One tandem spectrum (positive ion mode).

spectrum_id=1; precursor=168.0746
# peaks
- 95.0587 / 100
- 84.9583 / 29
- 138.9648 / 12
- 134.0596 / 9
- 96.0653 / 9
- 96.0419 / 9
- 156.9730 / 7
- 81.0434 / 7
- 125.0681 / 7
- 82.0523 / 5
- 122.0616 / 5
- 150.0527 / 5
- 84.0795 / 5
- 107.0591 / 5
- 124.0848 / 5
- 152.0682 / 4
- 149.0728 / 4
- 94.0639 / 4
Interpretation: Fragments with one fitting formula: 107.0591 C6H7N2+, 95.0587 C5H7N2+, 84.0795 C5H10N+, 81.0434 C4H5N2+. tR 0.2 min.

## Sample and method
Species: Mus musculus
Acquired on: maXis
Time: day 9 of C21
Treatment: activating DREADD virus with C21
Material: feces
Genotype: TH-Cre
Keywords: mouse, enteric nervous system
Repository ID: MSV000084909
